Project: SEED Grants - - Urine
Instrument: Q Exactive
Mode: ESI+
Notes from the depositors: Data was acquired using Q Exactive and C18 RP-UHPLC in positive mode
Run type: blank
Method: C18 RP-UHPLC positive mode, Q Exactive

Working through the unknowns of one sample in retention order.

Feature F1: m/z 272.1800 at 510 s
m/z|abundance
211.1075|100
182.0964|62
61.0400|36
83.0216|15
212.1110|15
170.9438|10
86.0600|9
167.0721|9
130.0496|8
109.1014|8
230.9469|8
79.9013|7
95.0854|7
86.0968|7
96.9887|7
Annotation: By mass alone: 109.1014 C8H13+, 95.0854 C7H11+, 86.0968 C5H12N+, 86.0600 C4H8NO+.

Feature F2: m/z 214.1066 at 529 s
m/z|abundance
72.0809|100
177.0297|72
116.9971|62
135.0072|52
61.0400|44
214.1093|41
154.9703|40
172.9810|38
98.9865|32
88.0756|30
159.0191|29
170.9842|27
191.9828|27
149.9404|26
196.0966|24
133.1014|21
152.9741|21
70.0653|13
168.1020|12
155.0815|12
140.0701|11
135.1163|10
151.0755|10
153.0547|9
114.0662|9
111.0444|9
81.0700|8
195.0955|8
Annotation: Tentative composition C10H16NO4+. Much of the strong signal is not assigned to this ion.

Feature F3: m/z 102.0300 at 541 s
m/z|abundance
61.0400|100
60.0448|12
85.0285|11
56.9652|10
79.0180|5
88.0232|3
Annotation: By mass alone: 85.0285 C4H5O2+.

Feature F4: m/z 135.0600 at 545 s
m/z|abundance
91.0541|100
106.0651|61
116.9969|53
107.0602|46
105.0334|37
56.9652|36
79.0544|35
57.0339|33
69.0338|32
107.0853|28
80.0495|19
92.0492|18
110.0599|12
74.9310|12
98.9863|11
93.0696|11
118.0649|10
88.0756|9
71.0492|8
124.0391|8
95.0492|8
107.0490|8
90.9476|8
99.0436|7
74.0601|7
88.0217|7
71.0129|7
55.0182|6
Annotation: By mass alone: 88.0756 C4H10NO+, 74.0601 C3H8NO+, 71.0492 C4H7O+, 57.0339 C3H5O+.

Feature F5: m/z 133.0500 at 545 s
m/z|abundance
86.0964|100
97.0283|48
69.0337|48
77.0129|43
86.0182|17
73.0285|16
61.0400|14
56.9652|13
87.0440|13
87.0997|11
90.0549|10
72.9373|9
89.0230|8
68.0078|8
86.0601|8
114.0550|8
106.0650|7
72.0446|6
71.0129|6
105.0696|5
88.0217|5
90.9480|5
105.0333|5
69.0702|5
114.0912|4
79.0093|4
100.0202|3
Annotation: Mass differences fit 2 H2O to 97.0283, CH2O2 to 87.0440, C2H4O2 to 73.0285, CH2O2 + H2O to 69.0337. By mass alone: 89.0230 C3H5O3+, 87.0440 C4H7O2+, 73.0285 C3H5O2+, 72.0446 C3H6NO+, 71.0129 C3H3O2+, 69.0337 C4H5O+.

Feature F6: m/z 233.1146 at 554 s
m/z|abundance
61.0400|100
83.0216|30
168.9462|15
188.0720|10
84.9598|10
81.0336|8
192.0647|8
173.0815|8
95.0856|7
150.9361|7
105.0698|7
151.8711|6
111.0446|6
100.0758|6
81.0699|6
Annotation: By mass alone: 111.0446 C6H7O2+, 105.0698 C8H9+, 100.0758 C5H10NO+, 95.0856 C7H11+, 81.0699 C6H9+, 81.0336 C5H5O+.

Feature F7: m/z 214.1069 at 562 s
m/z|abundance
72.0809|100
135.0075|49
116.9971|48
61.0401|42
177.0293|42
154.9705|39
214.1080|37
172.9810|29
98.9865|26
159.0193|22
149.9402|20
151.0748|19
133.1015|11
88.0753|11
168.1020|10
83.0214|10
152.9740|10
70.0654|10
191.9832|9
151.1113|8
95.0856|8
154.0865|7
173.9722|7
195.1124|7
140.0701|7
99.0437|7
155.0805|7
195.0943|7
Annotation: Tentative composition C10H16NO4+. Much of the strong signal is not assigned to this ion.

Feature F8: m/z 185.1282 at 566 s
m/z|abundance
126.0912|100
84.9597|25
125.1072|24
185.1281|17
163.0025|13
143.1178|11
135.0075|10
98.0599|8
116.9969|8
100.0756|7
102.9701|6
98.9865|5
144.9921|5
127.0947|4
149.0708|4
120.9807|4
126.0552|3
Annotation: Likely formula C9H16N2O2 ([M+H]+, ion C9H17N2O2+). Confidence 0.76.
Chance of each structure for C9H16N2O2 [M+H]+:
- 34% N-[3-(2-oxopyrrolidin-1-yl)propyl]acetamide, CC(=O)NCCCN1CCCC1=O
- 66% other
Annotated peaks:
- m/z 98.0599 C5H8NO+ (C4H9NO lost)
- m/z 100.0756 C5H10NO+ (C4H7NO lost)
- m/z 125.1072 C7H13N2+ (C2H4O2 lost)
- m/z 126.0912 C7H12NO+ (C2H5NO lost)
- m/z 143.1178 C7H15N2O+ (C2H2O lost)
- m/z 185.1281 C9H17N2O2+ (precursor)

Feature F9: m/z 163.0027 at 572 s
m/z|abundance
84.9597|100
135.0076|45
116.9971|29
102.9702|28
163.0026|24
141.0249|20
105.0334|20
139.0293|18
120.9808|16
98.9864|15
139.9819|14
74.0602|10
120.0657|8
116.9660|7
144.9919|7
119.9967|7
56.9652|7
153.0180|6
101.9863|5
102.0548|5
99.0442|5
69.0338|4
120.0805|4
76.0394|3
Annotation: Likely calcium adduct ion: CaC3H6N3ONa+. Confidence 0.55.

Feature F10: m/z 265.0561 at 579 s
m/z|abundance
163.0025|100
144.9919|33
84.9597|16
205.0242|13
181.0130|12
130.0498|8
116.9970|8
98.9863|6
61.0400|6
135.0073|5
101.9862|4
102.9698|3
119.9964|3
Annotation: By mass alone: 130.0498 C5H8NO3+. Ranked ion formulas (unconfirmed): C6H15N2NaO6P+, score 0.10.

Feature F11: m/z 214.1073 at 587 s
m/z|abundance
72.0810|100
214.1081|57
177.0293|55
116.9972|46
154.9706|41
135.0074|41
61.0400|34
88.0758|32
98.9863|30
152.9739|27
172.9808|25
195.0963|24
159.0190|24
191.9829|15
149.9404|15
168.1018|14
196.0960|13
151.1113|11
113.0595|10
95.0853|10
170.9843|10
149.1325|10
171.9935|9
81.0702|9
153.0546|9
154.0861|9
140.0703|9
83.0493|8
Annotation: Tentative composition C10H16NO4+. Much of the strong signal is not assigned to this ion.

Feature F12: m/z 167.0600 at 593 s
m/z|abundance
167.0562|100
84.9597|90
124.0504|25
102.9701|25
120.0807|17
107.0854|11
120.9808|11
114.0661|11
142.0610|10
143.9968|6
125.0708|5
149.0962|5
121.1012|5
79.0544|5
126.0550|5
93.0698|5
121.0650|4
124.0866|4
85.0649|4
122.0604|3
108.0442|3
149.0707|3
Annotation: Not annotated.

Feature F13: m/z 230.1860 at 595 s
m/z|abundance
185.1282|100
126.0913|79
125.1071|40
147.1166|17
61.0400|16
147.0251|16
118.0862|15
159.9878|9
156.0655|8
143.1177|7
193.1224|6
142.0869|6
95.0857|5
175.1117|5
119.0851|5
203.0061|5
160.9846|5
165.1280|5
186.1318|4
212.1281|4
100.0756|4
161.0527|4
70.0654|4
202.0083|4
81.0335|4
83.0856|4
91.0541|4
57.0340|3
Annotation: Tentative composition C11H24N3O2+. Confidence 0.57.
Annotated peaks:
- m/z 70.0654 C4H8N+
- m/z 81.0335 C5H5O+
- m/z 95.0857 C7H11+
- m/z 100.0756 C5H10NO+
- m/z 118.0862 C5H12NO2+
- m/z 119.0851 C9H11+
- m/z 125.1071 C7H13N2+
- m/z 126.0913 C7H12NO+
- m/z 142.0869 C7H12NO2+ (C4H12N2 lost)
- m/z 143.1177 C7H15N2O+ (C4H9NO lost)
- m/z 185.1282 C9H17N2O2+ (C2H7N lost)

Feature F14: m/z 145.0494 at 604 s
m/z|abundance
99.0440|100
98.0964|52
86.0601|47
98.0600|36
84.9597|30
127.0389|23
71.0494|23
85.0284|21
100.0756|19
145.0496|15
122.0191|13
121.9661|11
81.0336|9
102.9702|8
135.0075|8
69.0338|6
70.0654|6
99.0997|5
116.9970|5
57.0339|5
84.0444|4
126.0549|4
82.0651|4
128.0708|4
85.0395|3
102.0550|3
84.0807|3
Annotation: The ion is C6H9O4+.

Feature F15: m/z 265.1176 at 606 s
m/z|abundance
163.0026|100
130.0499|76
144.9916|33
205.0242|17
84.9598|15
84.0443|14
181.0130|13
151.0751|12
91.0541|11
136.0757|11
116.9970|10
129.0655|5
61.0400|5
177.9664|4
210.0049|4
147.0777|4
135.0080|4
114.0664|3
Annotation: [M+H]+ of C13H16N2O4; probably Phenylacetylglutamine, NC(=O)CCC(NC(=O)Cc1ccccc1)C(=O)O or a near isomer. Class: Carboxylic acids and derivatives. Confidence 0.89.
Chance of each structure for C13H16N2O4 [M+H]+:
- 45% Phenylacetylglutamine, NC(=O)CCC(NC(=O)Cc1ccccc1)C(=O)O
- 55% other
Annotated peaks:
- m/z 84.0443 C4H6NO+
- m/z 91.0541 C7H7+
- m/z 129.0655 C5H9N2O2+
- m/z 130.0499 C5H8NO3+
- m/z 136.0757 C8H10NO+
- m/z 151.0751 C9H11O2+

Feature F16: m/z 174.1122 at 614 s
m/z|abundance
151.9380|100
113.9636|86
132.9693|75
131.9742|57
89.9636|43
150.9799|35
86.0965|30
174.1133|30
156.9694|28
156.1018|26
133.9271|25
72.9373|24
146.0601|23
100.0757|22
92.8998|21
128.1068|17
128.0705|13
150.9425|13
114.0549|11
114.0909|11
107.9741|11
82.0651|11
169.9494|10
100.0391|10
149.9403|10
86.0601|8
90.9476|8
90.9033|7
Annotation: Likely formula C8H15NO3 ([M+H]+, ion C8H16NO3+). Much of the strong signal is not assigned to this ion.

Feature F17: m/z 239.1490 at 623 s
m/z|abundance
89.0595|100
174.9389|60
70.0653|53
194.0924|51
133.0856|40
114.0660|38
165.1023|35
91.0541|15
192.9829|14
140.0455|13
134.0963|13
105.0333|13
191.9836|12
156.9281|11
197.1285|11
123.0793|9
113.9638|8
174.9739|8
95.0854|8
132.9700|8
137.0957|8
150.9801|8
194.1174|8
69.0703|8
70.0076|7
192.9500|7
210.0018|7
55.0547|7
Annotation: Mass differences fit C2H7N to 194.0924. By mass alone: 165.1023 C9H13N2O+, 140.0455 C5H6N3O2+, 134.0963 C9H12N+, 114.0660 C4H8N3O+, 89.0595 C4H9O2+, 70.0653 C4H8N+. Commonly read as 89.0595 (polyethylene glycol unit), 70.0653 (proline immonium), though other structures fit.

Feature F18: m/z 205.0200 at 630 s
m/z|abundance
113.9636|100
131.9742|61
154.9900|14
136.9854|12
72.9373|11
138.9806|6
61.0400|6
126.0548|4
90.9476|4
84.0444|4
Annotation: Likely inorganic or metal-containing ion. Confidence 0.80.

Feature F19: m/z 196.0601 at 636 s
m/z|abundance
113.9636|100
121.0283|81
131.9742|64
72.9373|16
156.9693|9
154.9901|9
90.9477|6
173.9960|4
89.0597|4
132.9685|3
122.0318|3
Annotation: The ion is C9H10NO4+. Much of the strong signal is not assigned to this ion.
